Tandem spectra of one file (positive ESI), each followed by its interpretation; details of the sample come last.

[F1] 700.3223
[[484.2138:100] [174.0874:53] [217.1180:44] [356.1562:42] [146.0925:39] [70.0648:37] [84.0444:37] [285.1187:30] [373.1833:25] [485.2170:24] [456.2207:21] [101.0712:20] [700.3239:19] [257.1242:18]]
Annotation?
Low-mass fragments fit 174.0874 C6H12N3O3+, 146.0925 C5H12N3O2+, 101.0712 C4H9N2O+, 84.0444 C4H6NO+, 70.0648 C4H8N+. Often a marker: 84.0444 (glutamate or glutamine fragment), 70.0648 (proline immonium); isomers are possible. Tentative formulas, best first: C39H46N3O9+ (97% of fragment height). Observed at 206 s.

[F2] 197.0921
[[127.0868:100](C6H11N2O+ (loss of C3H2O2)) [85.0390:63](C3H5N2O+) [99.0927:49](C5H11N2+ (loss of C4H2O3)) [70.0651:47](C4H8N+) [82.0642:43](C5H8N+) [110.0601:39](C6H8NO+ (loss of C3H5NO2)) [87.0439:32](C4H7O2+) [56.0487:29](C3H6N+) [124.1118:29] [86.0954:25] [155.0800:22] [91.0542:16](C7H7+) [61.0096:15] [72.0808:13](C4H10N+)]
What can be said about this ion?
Tentative composition C9H13N2O3+. Confidence 0.89. Observed at 184 s.
Possible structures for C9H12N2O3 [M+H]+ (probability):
  0.05 CCCNc1c(NC(C)=O)c(=O)c1=O (in silico)
  0.05 1-acetyl-3-propylidenepiperazine-2,5-dione, CCC=C1NC(=O)CN(C(C)=O)C1=O
  0.90 something else

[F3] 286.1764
[[70.0647:100](C4H8N+) [169.1347:23] [153.0601:18] [152.0567:16] [135.0297:9] [72.0821:7] [71.0679:7] [197.1277:6](C10H17N2O2+ (loss of C3H7NO2)) [189.1247:5] [84.0810:4](C5H10N+)]
What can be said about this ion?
Likely formula C13H23N3O4 ([M+H]+, ion C13H24N3O4+). This scan alone may not settle the call. Confidence 0.86. Observed at 190 s.
Possible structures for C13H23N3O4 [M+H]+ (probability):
  0.16 Pro-Val-Ala, CC(NC(=O)C(NC(=O)C1CCCN1)C(C)C)C(=O)O
  0.03 COC(=O)CNC(=O)C1CCCN1C(=O)C(N)C(C)C (in silico)
  0.81 something else

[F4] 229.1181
[[84.0799:100](C5H10N+) [70.0644:90](C4H8N+) [86.0963:53](C5H12N+) [141.1031:31](C7H13N2O+ (loss of C3H4O3)) [72.0807:28](C4H10N+) [129.1026:27](C6H13N2O+) [127.0870:17](C6H11N2O+) [69.0694:16](C5H9+) [110.0727:12] [183.1510:11] [211.1440:11] [57.0325:10](C3H5O+) [211.1060:10] [53.0396:9](C4H5+)]
Which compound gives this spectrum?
Tentative composition C10H17N2O4+. Class: Carboxylic acids and derivatives. Confidence 0.80. Observed at 211 s.

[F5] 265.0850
[[104.0536:100](C4H10NS+) [70.0279:96](C3H4NO+) [61.0097:69](C2H5S+) [150.0582:65](C5H12NO2S+) [171.0759:57](C7H11N2O3+ (loss of C2H6O2S)) [133.0313:44](C5H9O2S+) [74.0229:42](C2H4NO2+) [70.0648:38](C4H8N+) [102.0542:28](C4H8NO2+) [154.0505:25](C7H8NO3+) [84.0439:13](C4H6NO+) [85.0271:12] [129.1028:12](C6H13N2O+) [98.0605:11](C5H8NO+)]
Identity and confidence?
Tentatively CSCCC(NC(=O)CC(N)C(=O)O)C(=O)O (C9H16N2O5S, [M+H]+). Confidence 0.65. Observed at 179 s.
Possible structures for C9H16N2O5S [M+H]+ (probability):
  0.65 CSCCC(NC(=O)CC(N)C(=O)O)C(=O)O
  0.04 Asp-Met, CSCCC(NC(=O)C(N)CC(=O)O)C(=O)O
  0.31 something else

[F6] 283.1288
[[74.0596:100](C3H8NO+) [136.0759:36](C8H10NO+) [165.0544:27](C9H9O3+) [182.0816:26](C9H12NO3+) [56.0487:19](C3H6N+) [70.0647:14](C4H8N+) [91.0535:13](C7H7+) [123.0439:11](C7H7O2+) [84.0810:9](C5H10N+) [57.0329:8](C3H5O+) [119.0500:8](C8H7O+) [95.0493:6](C6H7O+) [147.0459:4] [60.0439:4](C2H6NO+)]
What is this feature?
[M+H]+ of C13H18N2O5; probably Thr-Tyr, CC(O)C(N)C(=O)NC(Cc1ccc(O)cc1)C(=O)O or a near isomer. Class: Carboxylic acids and derivatives. Confidence 0.74. Observed at 205 s.
Possible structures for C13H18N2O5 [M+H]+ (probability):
  0.74 Thr-Tyr, CC(O)C(N)C(=O)NC(Cc1ccc(O)cc1)C(=O)O
  0.26 something else

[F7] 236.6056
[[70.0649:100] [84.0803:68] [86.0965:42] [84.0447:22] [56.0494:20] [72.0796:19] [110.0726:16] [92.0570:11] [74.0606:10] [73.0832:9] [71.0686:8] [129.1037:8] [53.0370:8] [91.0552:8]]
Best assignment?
No confident match or formula. Observed at 199 s.

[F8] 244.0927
[[70.0647:100](C4H8N+) [86.0960:52](C5H12N+) [84.0442:41](C4H6NO+) [84.0802:35](C5H10N+) [83.0601:19](C4H7N2+) [69.0694:14](C5H9+) [72.0799:10](C4H10N+) [110.0695:7] [87.0994:6] [56.0500:6](C3H6N+) [68.0487:6](C4H6N+) [74.0224:6] [74.0595:6](C3H8NO+) [129.1022:6](C6H13N2O+)]
Best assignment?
Tentative composition C9H14N3O5+. Possibly formed in the source. Confidence 0.51. Observed at 181 s.

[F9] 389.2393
[[84.0803:100](C5H10N+) [129.1027:42](C6H13N2O+) [86.0960:22](C5H12N+) [189.1227:14](C8H17N2O3+) [84.0446:8](C4H6NO+) [240.1333:7] [389.2390:6](C17H33N4O6+ (precursor)) [101.1077:5](C5H13N2+)]
What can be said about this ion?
Likely formula C17H32N4O6 ([M+H]+, ion C17H33N4O6+). Confidence 0.96. Observed at 177 s.
Possible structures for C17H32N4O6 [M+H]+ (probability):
  0.08 Lys-Glu-Ile, CCC(C)C(NC(=O)C(CCC(=O)O)NC(=O)C(N)CCCCN)C(=O)O
  0.08 Lys-Glu-Leu, CC(C)CC(NC(=O)C(CCC(=O)O)NC(=O)C(N)CCCCN)C(=O)O
  0.84 something else

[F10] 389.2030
[[147.0767:100](C5H11N2O3+) [86.0960:93](C5H12N+) [84.0440:56](C4H6NO+) [130.0501:54](C5H8NO3+) [215.1393:43](C10H19N2O3+) [258.1091:21](C10H16N3O5+) [102.0551:17](C4H8NO2+) [241.0816:15](C10H13N2O5+) [243.1347:8](C11H19N2O4+) [101.0712:8](C4H9N2O+) [276.1196:5](C10H18N3O6+) [148.0800:5] [87.0995:4]]
Identity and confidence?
Tentatively Leu-Glu-Gln, CC(C)CC(N)C(=O)NC(CCC(=O)O)C(=O)NC(CCC(N)=O)C(=O)O or a related isomer (C16H28N4O7, [M+H]+). Confidence 0.50. Observed at 196 s.
Possible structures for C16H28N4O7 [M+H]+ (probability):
  0.09 Leu-Glu-Gln, CC(C)CC(N)C(=O)NC(CCC(=O)O)C(=O)NC(CCC(N)=O)C(=O)O
  0.06 Ile-Glu-Gln, CCC(C)C(N)C(=O)NC(CCC(=O)O)C(=O)NC(CCC(N)=O)C(=O)O
  0.85 something else

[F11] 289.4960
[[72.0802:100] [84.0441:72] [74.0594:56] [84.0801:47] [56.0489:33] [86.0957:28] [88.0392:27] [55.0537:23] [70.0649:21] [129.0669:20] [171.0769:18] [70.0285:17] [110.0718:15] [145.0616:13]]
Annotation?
Low-mass fragments fit 88.0392 C3H6NO2+, 84.0441 C4H6NO+, 74.0594 C3H8NO+, 72.0802 C4H10N+, 70.0649 C4H8N+, 70.0285 C3H4NO+, 56.0489 C3H6N+, 55.0537 C4H7+. Often a marker: 84.0441 (glutamate or glutamine fragment), 70.0649 (proline immonium); isomers are possible. Observed at 179 s.

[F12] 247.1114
[[70.0647:100](C4H8N+) [84.0803:17](C5H10N+) [110.0716:12] [86.0959:9](C5H12N+) [93.0453:5](C5H5N2+) [166.0606:4]]
Annotation?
Tentatively Prolyl-Methionine, CSCCC(NC(=O)C1CCCN1)C(=O)O or a related isomer (C10H18N2O3S, [M+H]+). Class: Carboxylic acids and derivatives. Confidence 0.64. Observed at 176 s.
Possible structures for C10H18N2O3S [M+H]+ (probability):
  0.64 Prolyl-Methionine, CSCCC(NC(=O)C1CCCN1)C(=O)O
  0.36 something else

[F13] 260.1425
[[195.1126:100](C10H15N2O2+ (loss of CH7NS)) [86.0963:56](C5H12N+) [84.0806:51](C5H10N+) [243.1161:32](C11H19N2O2S+ (loss of NH3)) [84.0437:17](C4H6NO+) [70.0637:16] [61.0104:11](C2H5S+) [110.0709:11](C5H8N3+) [85.0390:11](C3H5N2O+) [139.0860:9](C7H11N2O+) [260.1458:9](C11H22N3O2S+ (precursor)) [55.0542:8](C4H7+) [56.0495:7](C3H6N+) [111.0910:7](C6H11N2+)]
Annotation?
Likely formula C11H21N3O2S ([M+H]+, ion C11H22N3O2S+). Confidence 0.75. Observed at 191 s.
Possible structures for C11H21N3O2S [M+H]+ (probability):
  0.10 CSCCC1NC(=O)C(CCCCN)NC1=O (in silico)
  0.90 something else

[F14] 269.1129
[[136.0620:100] [60.0439:28](C2H6NO+) [182.0815:27](C9H12NO3+ (loss of C3H5NO2)) [136.0758:25](C8H10NO+) [165.0551:20](C9H9O3+) [193.0969:10](C10H13N2O2+ (loss of C2H4O3)) [119.0355:9] [137.0652:8] [110.0712:7] [252.1456:7] [70.0652:6](C4H8N+) [223.1095:5] [91.0551:5](C7H7+)]
Annotation?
Ion formula C12H17N2O5+; adduct and structure open. Class: Carboxylic acids and derivatives. Confidence 1.00. Observed at 179 s.

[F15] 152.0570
[[152.0570:100](C5H6N5O+ (precursor)) [135.0304:60](C5H3N4O+ (loss of NH3)) [110.0344:28](C4H4N3O+ (loss of CH2N2)) [80.0235:7](C3H2N3+ (loss of C2H4N2O)) [110.0086:6] [74.0602:6] [120.0786:6] [136.0347:5] [81.0450:5](C4H5N2+ (loss of CHN3O)) [82.0413:4] [79.0219:4] [116.9368:3] [80.0506:3] [121.0861:3]]
What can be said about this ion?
Ion formula C5H6N5O+; adduct and structure open. This scan alone may not settle the call. Confidence 0.98. Observed at 190 s.

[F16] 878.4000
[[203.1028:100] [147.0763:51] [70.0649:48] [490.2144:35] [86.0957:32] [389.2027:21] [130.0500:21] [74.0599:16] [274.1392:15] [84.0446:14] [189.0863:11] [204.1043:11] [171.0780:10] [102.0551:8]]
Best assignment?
Low-mass fragments fit 147.0763 C5H11N2O3+, 130.0500 C5H8NO3+, 102.0551 C4H8NO2+, 84.0446 C4H6NO+, 74.0599 C3H8NO+, 70.0649 C4H8N+. Often a marker: 70.0649 (proline immonium); isomers are possible. Observed at 197 s.

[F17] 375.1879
[[147.0766:100](C5H11N2O3+) [201.1235:98](C9H17N2O3+) [130.0499:63](C5H8NO3+) [86.0958:62](C5H12N+) [84.0444:37](C4H6NO+) [69.0688:14] [156.1014:12](C8H14NO2+) [101.0714:11](C4H9N2O+) [88.0387:10](C3H6NO2+) [70.0286:9](C3H4NO+) [129.1032:9](C6H13N2O+) [96.0817:7](C6H10N+) [202.1270:6] [84.0804:6](C5H10N+)]
Which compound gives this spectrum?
Tentatively Asp-Ile-Gln, CCC(C)C(NC(=O)C(N)CC(=O)O)C(=O)NC(CCC(N)=O)C(=O)O or a related isomer (C15H26N4O7, [M+H]+). Class: Polypeptides. Confidence 0.52. Observed at 197 s.
Possible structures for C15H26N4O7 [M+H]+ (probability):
  0.37 Asp-Ile-Gln, CCC(C)C(NC(=O)C(N)CC(=O)O)C(=O)NC(CCC(N)=O)C(=O)O
  0.63 something else

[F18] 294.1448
[[120.0809:100](C8H10N+) [147.0761:39](C5H11N2O3+) [130.0501:38](C5H8NO3+) [84.0440:26](C4H6NO+) [103.0546:20](C8H7+) [121.0846:10] [70.0645:6](C4H8N+) [101.0712:6](C4H9N2O+) [148.0785:4]]
Which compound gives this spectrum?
[M+H]+ of C14H19N3O4; probably Phe-Gln, NC(=O)CCC(NC(=O)C(N)Cc1ccccc1)C(=O)O or a near isomer. Class: Carboxylic acids and derivatives. Confidence 0.73. Observed at 209 s.
Possible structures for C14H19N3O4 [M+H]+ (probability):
  0.73 Phe-Gln, NC(=O)CCC(NC(=O)C(N)Cc1ccccc1)C(=O)O
  0.27 something else

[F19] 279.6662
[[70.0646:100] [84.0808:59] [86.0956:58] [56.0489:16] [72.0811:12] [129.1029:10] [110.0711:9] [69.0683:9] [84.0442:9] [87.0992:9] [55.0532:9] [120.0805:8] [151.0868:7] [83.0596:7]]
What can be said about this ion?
Low-mass fragments fit 72.0811 C4H10N+, 70.0646 C4H8N+, 56.0489 C3H6N+. Often a marker: 70.0646 (proline immonium); isomers are possible. Observed at 199 s.

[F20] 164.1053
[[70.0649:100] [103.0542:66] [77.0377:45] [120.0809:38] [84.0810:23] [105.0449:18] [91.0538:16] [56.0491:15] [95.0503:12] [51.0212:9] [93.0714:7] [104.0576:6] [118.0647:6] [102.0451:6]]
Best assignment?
Low-mass fragments fit 120.0809 C8H10N+, 118.0647 C8H8N+, 105.0449 C6H5N2+, 103.0542 C8H7+, 91.0538 C7H7+, 84.0810 C5H10N+, 70.0649 C4H8N+, 56.0491 C3H6N+. Often a marker: 120.0809 (phenylalanine immonium), 91.0538 (benzyl or tropylium), 84.0810 (lysine or pipecolate immonium); isomers are possible. Observed at 202 s.

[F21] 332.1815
[[72.0802:100](C4H10N+) [171.1493:32](C9H19N2O+) [84.0806:24](C5H10N+) [70.0641:20] [129.1022:17](C6H13N2O+) [84.0437:14](C4H6NO+) [55.0537:11](C4H7+) [233.1138:8](C9H17N2O5+ (loss of C5H9NO)) [86.0961:7](C5H12N+) [244.1652:6](C11H22N3O3+ (loss of C3H4O3)) [155.0823:6](C7H11N2O2+) [147.1130:5](C6H15N2O2+) [56.0490:5](C3H6N+) [102.0552:4](C4H8NO2+)]
Identity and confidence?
Likely formula C14H25N3O6 ([M+H]+, ion C14H26N3O6+). Confidence 0.99. Observed at 184 s.
Possible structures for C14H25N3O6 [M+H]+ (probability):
  0.10 Val-Val-Asp, CC(C)C(N)C(=O)NC(C(=O)NC(CC(=O)O)C(=O)O)C(C)C
  0.90 something else

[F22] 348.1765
[[86.0961:100](C5H12N+) [72.0804:88](C4H10N+) [84.0438:51](C4H6NO+) [215.1399:47](C10H19N2O3+) [102.0553:39](C4H8NO2+) [106.0503:38](C3H8NO3+) [201.1235:35](C9H17N2O3+) [197.1294:29](C10H17N2O2+) [231.0983:26](C9H15N2O5+) [120.0662:10](C4H10NO3+) [229.1176:9](C10H17N2O4+) [55.0536:8](C4H7+) [87.0995:7] [56.0488:7](C3H6N+)]
What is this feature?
Tentatively Glu-Leu-Ser, CC(C)CC(NC(=O)C(N)CCC(=O)O)C(=O)NC(CO)C(=O)O or a related isomer (C14H25N3O7, [M+H]+). Class: Polypeptides. Confidence 0.50. Observed at 186 s.
Possible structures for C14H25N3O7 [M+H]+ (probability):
  0.04 Glu-Leu-Ser, CC(C)CC(NC(=O)C(N)CCC(=O)O)C(=O)NC(CO)C(=O)O
  0.04 Leu-Glu-Ser, CC(C)CC(N)C(=O)NC(CCC(=O)O)C(=O)NC(CO)C(=O)O
  0.04 Ile-Glu-Ser, CCC(C)C(N)C(=O)NC(CCC(=O)O)C(=O)NC(CO)C(=O)O
  0.88 something else

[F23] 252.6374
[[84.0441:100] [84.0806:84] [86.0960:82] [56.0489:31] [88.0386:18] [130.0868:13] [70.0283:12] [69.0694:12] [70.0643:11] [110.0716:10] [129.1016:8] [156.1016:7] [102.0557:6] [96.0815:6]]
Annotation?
No confident match or formula. Observed at 182 s.

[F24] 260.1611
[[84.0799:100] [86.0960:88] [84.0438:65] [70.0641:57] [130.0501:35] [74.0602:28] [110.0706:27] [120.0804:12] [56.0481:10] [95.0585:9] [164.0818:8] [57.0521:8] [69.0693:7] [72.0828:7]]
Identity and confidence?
Low-mass fragments fit 130.0501 C5H8NO3+, 120.0804 C8H10N+, 86.0960 C5H12N+, 84.0438 C4H6NO+, 74.0602 C3H8NO+, 69.0693 C5H9+. Often a marker: 86.0960 (leucine or isoleucine immonium), 84.0438 (glutamate or glutamine fragment); isomers are possible. Observed at 198 s.

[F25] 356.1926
[[110.0716:100](C5H8N3+) [84.0804:59](C5H10N+) [223.1557:23](C11H19N4O+) [130.0858:22](C6H12NO2+) [83.0600:20](C4H7N2+) [86.0960:19](C5H12N+) [178.1340:16](C10H16N3+) [56.0490:13](C3H6N+) [84.0440:13](C4H6NO+) [70.0636:12] [129.1019:12](C6H13N2O+) [93.0446:11](C5H5N2+) [147.1133:10](C6H15N2O2+) [95.0609:10](C5H7N2+)]
What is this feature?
Tentatively CC(C)CC(NC(=O)C(N)CO)C(=O)NC(Cc1cnc[nH]1)C(=O)O or a related isomer (C15H25N5O5, [M+H]+). Class: Polypeptides. Confidence 0.51. Observed at 177 s.

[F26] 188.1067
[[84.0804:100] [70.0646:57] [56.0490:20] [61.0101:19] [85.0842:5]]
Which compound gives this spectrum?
Tentative formulas, best first: C12H14NO+ (54% of fragment height). If C12H14NO+: main product ions: 84.0804 C5H10N+, 70.0646 C4H8N+, 56.0490 C3H6N+. Observed at 205 s.

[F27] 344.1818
[[70.0647:100](C4H8N+) [169.1345:40](C9H17N2O+) [86.0954:11] [152.0570:10] [247.1278:9] [72.0800:9](C4H10N+) [84.0801:9](C5H10N+) [148.0599:7](C5H10NO4+) [129.1024:6](C6H13N2O+) [197.1307:6] [189.1248:6] [56.0491:5](C3H6N+) [232.1394:4]]
Identity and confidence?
[M+H]+ of C15H25N3O6; probably Pro-Val-Glu, CC(C)C(NC(=O)C1CCCN1)C(=O)NC(CCC(=O)O)C(=O)O or a near isomer. Confidence 0.70. Observed at 177 s.
Possible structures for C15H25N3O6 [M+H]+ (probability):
  0.70 Pro-Val-Glu, CC(C)C(NC(=O)C1CCCN1)C(=O)NC(CCC(=O)O)C(=O)O
  0.30 something else

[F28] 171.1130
[[110.0718:100] [125.1069:41](C7H13N2+ (loss of CH2O2)) [86.0971:30](C5H12N+ (loss of C3H3NO2)) [84.0805:27](C5H10N+ (loss of C3H5NO2)) [70.0652:23](C4H8N+) [72.0800:23](C4H10N+ (loss of C4H5NO2)) [116.0797:18] [55.0535:16](C4H7+) [56.0497:16](C3H6N+) [84.9575:16] [129.1011:15] [80.0482:14] [111.0755:12] [66.0414:11]]
What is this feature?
Likely formula C8H14N2O2 ([M+H]+, ion C8H15N2O2+). Class: Carboxylic acids and derivatives. Confidence 0.82. Observed at 198 s.

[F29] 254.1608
[[195.1130:100](C10H15N2O2+ (loss of CH5N3)) [254.1614:62](C11H20N5O2+ (precursor)) [194.1289:58](C10H16N3O+ (loss of CH4N2O)) [70.0645:24](C4H8N+) [167.1185:20](C9H15N2O+ (loss of C2H5N3O)) [98.0601:13](C5H8NO+) [125.0711:10](C6H9N2O+) [196.1164:9] [237.1347:6](C11H17N4O2+ (loss of NH3)) [166.1340:5](C9H16N3+ (loss of C2H4N2O2)) [110.0714:4](C5H8N3+) [84.0434:4]]
Which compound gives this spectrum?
Tentatively Verpacamide A, NC(N)=NCCCC1NC(=O)C2CCCN2C1=O or a related isomer (C11H19N5O2, [M+H]+). Class: Carboxylic acids and derivatives. Confidence 0.58. Observed at 185 s.
Possible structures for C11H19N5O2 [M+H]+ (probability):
  0.58 Verpacamide A, NC(N)=NCCCC1NC(=O)C2CCCN2C1=O
  0.42 something else

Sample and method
Source: Pseudomonas aeruginosa
MS platform: timsTOF Pro
Study design: Clinical Pseudomonas aeruginosa isolates were grown in LB medium under standard conditions and their cell-pellet metabolomes profiled by untargeted LC-MS. Strains were grouped by virulence (Galleria mellonella model) and biofilm phenotype to find metabolites that distinguish virulent from avirulent strains.
Strain: isolate ESP046
Time: grown to OD600 about 2
Extract: methanol
Material: bacterial cell pellet
Method: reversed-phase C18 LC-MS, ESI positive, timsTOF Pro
Medium: LB medium
Data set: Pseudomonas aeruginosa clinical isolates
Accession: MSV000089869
